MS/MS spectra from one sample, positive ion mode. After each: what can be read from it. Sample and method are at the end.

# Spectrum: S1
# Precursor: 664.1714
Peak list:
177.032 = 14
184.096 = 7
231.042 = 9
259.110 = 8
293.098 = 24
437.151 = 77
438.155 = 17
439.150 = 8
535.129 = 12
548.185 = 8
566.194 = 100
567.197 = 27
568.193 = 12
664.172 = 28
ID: Neutral losses: H3PO4 to 566.194, C5H7NO3 to 535.129. Eluted at 0.7 min.

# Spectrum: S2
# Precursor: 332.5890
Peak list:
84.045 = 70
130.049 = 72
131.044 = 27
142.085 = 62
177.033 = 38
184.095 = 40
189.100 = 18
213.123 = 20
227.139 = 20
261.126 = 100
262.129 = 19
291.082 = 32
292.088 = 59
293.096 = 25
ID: By mass alone: 130.049 C5H8NO3+, 84.045 C4H6NO+. Possible markers: 84.045 (glutamate or glutamine fragment). Eluted at 0.7 min.

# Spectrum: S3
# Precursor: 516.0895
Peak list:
97.031 = 4
136.061 = 100
137.061 = 10
250.094 = 3
286.067 = 3
344.025 = 4
349.061 = 5
362.028 = 4
397.049 = 4
411.014 = 5
415.063 = 6
429.024 = 12 C13H13N5O8P2+•
447.034 = 13 C13H15N5O9P2+•
502.073 = 13 C13H22N5O12P2+ (loss of CH2)
ID: [M+H]+ of C14H23N5O12P2; best candidate, uncertain: CC(O)C(O)COP(=O)(O)OP(=O)(O)OCC1OC(n2cnc3c(N)ncnc32)C(O)C1O. Eluted at 0.8 min.
Candidates for C14H23N5O12P2 [M+H]+, with the chance of each: CC(O)C(O)COP(=O)(O)OP(=O)(O)OCC1OC(n2cnc3c(N)ncnc32)C(O)C1O (0.50); none of these (0.50)

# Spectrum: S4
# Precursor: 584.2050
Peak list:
147.058 = 36 C5H11N2OS+
149.074 = 15 C5H13N2OS+
177.034 = 19
181.047 = 6 C5H13N2OS2+
231.043 = 33
325.098 = 100
326.100 = 11
327.096 = 12
379.108 = 10
436.132 = 8
437.153 = 15
454.142 = 26
566.193 = 13 C21H36N5O9S2+ (loss of H2O)
584.205 = 8 precursor
ID: Tentative composition C21H38N5O10S2+. Eluted at 1.7 min.

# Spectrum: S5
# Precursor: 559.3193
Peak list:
112.089 = 4
115.084 = 4
185.091 = 9 C8H13N2O3+
186.122 = 4 C8H16N3O2+
211.118 = 29
225.168 = 4 C9H19N7+•
313.198 = 7
324.168 = 5 C16H24N2O5+•
341.192 = 18
358.208 = 6 C15H28N5O5+
426.278 = 4
454.273 = 5
472.285 = 6 C20H38N7O6+ (loss of C3H5NO2)
559.320 = 100 precursor
ID: Likely formula C23H42N8O8 ([M+H]+, ion C23H43N8O8+). Eluted at 2.3 min.

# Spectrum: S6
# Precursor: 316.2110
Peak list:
81.069 = 8 C6H9+
84.081 = 6 C5H10N+
95.085 = 5 C7H11+
102.091 = 100 C5H12NO+
103.094 = 8
105.071 = 7
115.039 = 20 C5H7O3+
123.116 = 33 C9H15+
124.117 = 5
128.107 = 8 C7H14NO+
129.102 = 6
133.063 = 4
136.060 = 12 C4H10NO4+
316.211 = 12 precursor
ID: Likely formula C16H29NO5 ([M+H]+, ion C16H30NO5+). Eluted at 2.4 min.
Candidates for C16H29NO5 [M+H]+, with the chance of each: COC(=O)CCC(=O)OCCN1C(C)(C)CC(O)CC1(C)C (0.11); CC1(C)CC(OC(=O)CCCC(=O)O)CC(C)(C)N1CCO (in silico) (0.03); COC(=O)CCC(=O)OC1CC(C)(C)N(CCO)C(C)(C)C1 (in silico) (0.03); none of these (0.83)

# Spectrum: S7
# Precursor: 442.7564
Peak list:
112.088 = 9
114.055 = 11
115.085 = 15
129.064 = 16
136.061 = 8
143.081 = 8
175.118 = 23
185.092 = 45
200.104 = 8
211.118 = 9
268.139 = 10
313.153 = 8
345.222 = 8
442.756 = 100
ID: By mass alone: 114.055 C5H8NO2+. Eluted at 2.4 min.

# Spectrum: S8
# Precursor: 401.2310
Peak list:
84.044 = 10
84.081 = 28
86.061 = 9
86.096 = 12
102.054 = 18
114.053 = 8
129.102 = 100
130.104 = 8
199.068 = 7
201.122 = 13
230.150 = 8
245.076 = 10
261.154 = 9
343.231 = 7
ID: By mass alone: 102.054 C4H8NO2+, 86.096 C5H12N+, 84.081 C5H10N+, 84.044 C4H6NO+. Possible markers: 84.081 (lysine or pipecolate immonium). Eluted at 2.7 min.

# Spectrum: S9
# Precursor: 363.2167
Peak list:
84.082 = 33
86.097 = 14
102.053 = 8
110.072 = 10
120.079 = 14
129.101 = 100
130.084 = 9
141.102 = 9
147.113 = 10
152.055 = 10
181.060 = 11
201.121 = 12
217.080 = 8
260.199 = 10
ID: By mass alone: 141.102 C7H13N2O+. Eluted at 2.7 min.

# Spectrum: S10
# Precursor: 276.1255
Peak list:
79.055 = 11
93.070 = 23 C7H9+
105.069 = 5 C8H9+
107.048 = 22 C7H7O+
107.086 = 13 C8H11+
117.071 = 14
120.083 = 6
121.066 = 23
122.066 = 6
135.080 = 100 C9H11O+
136.084 = 15
145.064 = 6 C10H9O+
163.074 = 53 C10H11O2+
181.083 = 11
ID: Tentative composition C12H22NO4S+. Eluted at 2.8 min.

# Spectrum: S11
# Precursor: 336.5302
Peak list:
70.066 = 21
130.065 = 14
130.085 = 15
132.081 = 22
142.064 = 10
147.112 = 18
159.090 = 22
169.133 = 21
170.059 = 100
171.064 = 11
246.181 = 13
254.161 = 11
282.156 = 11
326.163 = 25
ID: By mass alone: 132.081 C9H10N+, 130.065 C9H8N+. Eluted at 2.8 min.

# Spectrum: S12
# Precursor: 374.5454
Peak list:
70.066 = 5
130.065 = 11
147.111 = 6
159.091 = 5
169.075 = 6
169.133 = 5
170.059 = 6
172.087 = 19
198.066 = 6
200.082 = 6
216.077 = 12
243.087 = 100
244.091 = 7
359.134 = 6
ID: By mass alone: 159.091 C10H11N2+, 147.111 C6H15N2O2+, 130.065 C9H8N+. Eluted at 2.8 min.

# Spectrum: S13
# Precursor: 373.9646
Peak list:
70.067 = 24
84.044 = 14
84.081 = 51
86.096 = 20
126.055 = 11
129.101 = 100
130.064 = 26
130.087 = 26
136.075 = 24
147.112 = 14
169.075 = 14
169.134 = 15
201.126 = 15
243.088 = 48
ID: By mass alone: 169.134 C9H17N2O+, 147.112 C6H15N2O2+, 130.064 C9H8N+, 86.096 C5H12N+, 84.081 C5H10N+, 84.044 C4H6NO+. Possible markers: 130.064 (indole methylene), 86.096 (leucine or isoleucine immonium), 84.081 (lysine or pipecolate immonium). Eluted at 2.8 min.

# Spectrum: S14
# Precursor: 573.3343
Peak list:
112.086 = 3 C5H10N3+
115.088 = 4
129.101 = 3 C6H13N2O+
185.091 = 6 C8H13N2O3+
186.123 = 3 C8H16N3O2+
211.118 = 27 C9H15N4O2+
212.120 = 3
225.171 = 4 C11H21N4O+
313.194 = 4
324.167 = 4
341.193 = 11
372.222 = 3 C16H30N5O5+
555.327 = 4
573.336 = 100 precursor
ID: Likely formula C24H44N8O8 ([M+H]+, ion C24H45N8O8+). Eluted at 2.8 min.

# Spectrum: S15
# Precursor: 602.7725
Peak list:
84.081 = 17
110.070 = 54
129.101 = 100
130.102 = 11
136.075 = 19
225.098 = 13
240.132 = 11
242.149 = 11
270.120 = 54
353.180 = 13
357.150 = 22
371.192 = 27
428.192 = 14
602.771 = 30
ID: By mass alone: 110.070 C5H8N3+, 84.081 C5H10N+. Possible markers: 110.070 (histidine immonium), 84.081 (lysine or pipecolate immonium). Eluted at 2.9 min.

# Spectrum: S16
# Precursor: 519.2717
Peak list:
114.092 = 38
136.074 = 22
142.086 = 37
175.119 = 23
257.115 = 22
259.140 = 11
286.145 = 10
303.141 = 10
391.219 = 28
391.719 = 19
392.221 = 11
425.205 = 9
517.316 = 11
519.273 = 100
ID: By mass alone: 142.086 C7H12NO2+, 114.092 C6H12NO+. Eluted at 2.9 min.

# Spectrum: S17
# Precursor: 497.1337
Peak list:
76.022 = 9 C2H6NS+
130.049 = 100 C5H8NO3+
131.053 = 7
142.032 = 10 C6H8NOS+
148.039 = 71 C8H6NO2+
149.043 = 7
162.022 = 14 C5H8NO3S+
170.027 = 6
172.060 = 40 C7H10NO4+
179.048 = 18
189.032 = 12
229.063 = 9
247.074 = 31
275.069 = 37
ID: Likely formula C20H24N4O9S ([M+H]+, ion C20H25N4O9S+). Class: Carboxylic acids and derivatives. Eluted at 2.9 min.
Candidates for C20H24N4O9S [M+H]+, with the chance of each: CC(=O)NC(CCC(=O)NC(CSC(=O)c1ccccc1NC=O)C(=O)NCC(=O)O)C(=O)O (in silico) (0.10); none of these (0.90)

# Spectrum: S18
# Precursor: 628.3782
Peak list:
158.094 = 3
171.076 = 8 C7H11N2O3+
175.117 = 12 C6H15N4O2+
176.122 = 2
214.119 = 7 C9H16N3O3+
242.112 = 29 C10H16N3O4+
243.116 = 6
257.159 = 5 C11H21N4O3+
355.198 = 9
356.202 = 2
370.241 = 4
371.248 = 2
454.266 = 2
628.378 = 100 precursor
ID: Likely formula C27H49N9O8 ([M+H]+, ion C27H50N9O8+). Eluted at 3.0 min.

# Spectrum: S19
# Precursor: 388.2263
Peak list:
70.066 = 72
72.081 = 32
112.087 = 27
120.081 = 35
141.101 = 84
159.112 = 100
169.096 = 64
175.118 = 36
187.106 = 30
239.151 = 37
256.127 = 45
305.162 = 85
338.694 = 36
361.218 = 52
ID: By mass alone: 120.081 C8H10N+, 72.081 C4H10N+. Possible markers: 120.081 (phenylalanine immonium). Eluted at 3.0 min.

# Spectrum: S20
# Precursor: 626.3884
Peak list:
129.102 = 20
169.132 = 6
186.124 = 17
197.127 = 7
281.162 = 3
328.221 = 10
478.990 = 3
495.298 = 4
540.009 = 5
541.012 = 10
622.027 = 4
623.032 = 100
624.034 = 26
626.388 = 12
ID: Likely formula C29H51N7O8 ([M+H]+, ion C29H52N7O8+). Much of the strong signal is not assigned to this ion. Eluted at 3.1 min.

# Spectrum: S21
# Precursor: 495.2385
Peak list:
104.054 = 6
115.084 = 6
116.071 = 6 C5H10NO2+
120.080 = 57 C8H10N+
129.103 = 18 C6H13N2O+
133.096 = 5 C5H13N2O2+
136.074 = 6 C6H8N4+•
146.062 = 17 C6H12NOS+
158.090 = 12
175.117 = 21 C6H15N4O2+
190.097 = 15 C10H12N3O+
305.162 = 31
306.161 = 7 C16H24N3OS+
495.240 = 100 precursor
ID: Likely formula C22H34N6O5S ([M+H]+, ion C22H35N6O5S+). Eluted at 3.2 min.
Candidates for C22H34N6O5S [M+H]+, with the chance of each: CSCCC(NC(C)=O)C(=O)NC(Cc1ccccc1)C(=O)NC(CCCNC(=N)N)C(=O)O (in silico) (0.12); none of these (0.88)

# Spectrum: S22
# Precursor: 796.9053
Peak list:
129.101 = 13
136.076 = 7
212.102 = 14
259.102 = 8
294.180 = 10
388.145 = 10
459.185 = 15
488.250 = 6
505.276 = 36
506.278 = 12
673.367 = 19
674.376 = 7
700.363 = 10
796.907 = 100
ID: By mass alone: 136.076 C8H10NO+. Possible markers: 136.076 (tyrosine immonium). Eluted at 3.2 min.

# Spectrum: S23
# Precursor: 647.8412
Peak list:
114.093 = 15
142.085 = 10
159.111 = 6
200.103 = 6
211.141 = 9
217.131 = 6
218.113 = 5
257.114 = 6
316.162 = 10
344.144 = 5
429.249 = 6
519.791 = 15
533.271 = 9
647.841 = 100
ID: Not annotated. Eluted at 3.2 min.

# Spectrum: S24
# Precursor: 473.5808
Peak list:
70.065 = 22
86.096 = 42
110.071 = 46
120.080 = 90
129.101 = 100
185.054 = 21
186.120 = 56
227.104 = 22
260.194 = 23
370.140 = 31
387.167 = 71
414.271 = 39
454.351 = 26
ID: By mass alone: 120.080 C8H10N+, 110.071 C5H8N3+, 86.096 C5H12N+, 70.065 C4H8N+. Possible markers: 120.080 (phenylalanine immonium), 110.071 (histidine immonium), 86.096 (leucine or isoleucine immonium). Eluted at 3.3 min.

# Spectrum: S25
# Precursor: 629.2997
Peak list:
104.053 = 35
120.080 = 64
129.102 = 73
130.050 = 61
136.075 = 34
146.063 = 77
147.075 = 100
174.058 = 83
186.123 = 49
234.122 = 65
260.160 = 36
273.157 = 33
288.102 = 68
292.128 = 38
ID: By mass alone: 147.075 C5H11N2O3+, 130.050 C5H8NO3+, 120.080 C8H10N+. Possible markers: 120.080 (phenylalanine immonium). Eluted at 3.6 min.

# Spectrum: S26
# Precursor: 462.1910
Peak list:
95.086 = 9 C7H11+
130.051 = 21
131.045 = 14 C4H7N2O3+
137.097 = 8 C9H13O+
142.030 = 8
145.060 = 13 C5H9N2O3+
162.022 = 35 C5H8NO3S+
177.032 = 100
178.033 = 8
179.047 = 25 C5H11N2O3S+
230.118 = 21
231.042 = 16 C8H11N2O4S+
243.041 = 11 C9H11N2O4S+
387.157 = 11 C17H27N2O6S+ (loss of C2H5NO2)
ID: Likely formula C19H31N3O8S ([M+H]+, ion C19H32N3O8S+). Eluted at 3.6 min.

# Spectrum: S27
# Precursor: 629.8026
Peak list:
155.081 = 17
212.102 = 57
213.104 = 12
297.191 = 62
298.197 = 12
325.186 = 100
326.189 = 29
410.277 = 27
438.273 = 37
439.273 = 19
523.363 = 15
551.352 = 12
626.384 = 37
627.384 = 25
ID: No confident match or formula. Eluted at 3.6 min.

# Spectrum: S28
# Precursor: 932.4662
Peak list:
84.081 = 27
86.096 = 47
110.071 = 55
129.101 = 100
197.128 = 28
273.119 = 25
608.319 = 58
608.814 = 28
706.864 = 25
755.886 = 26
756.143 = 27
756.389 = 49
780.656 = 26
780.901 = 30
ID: By mass alone: 86.096 C5H12N+, 84.081 C5H10N+. Possible markers: 86.096 (leucine or isoleucine immonium), 84.081 (lysine or pipecolate immonium). Eluted at 3.8 min.

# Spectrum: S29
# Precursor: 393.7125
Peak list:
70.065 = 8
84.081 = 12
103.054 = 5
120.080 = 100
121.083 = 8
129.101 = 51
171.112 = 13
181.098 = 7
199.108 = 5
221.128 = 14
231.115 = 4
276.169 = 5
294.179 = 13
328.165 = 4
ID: By mass alone: 120.080 C8H10N+, 84.081 C5H10N+, 70.065 C4H8N+. Possible markers: 120.080 (phenylalanine immonium). Eluted at 3.8 min.

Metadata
Organism: Mus musculus
Mass spectrometer: impact
Study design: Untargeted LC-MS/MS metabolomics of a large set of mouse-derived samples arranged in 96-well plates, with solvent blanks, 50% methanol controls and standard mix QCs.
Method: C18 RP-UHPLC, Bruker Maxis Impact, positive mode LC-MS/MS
Keywords: GNPS, Metabolomics, mus musculus
MassIVE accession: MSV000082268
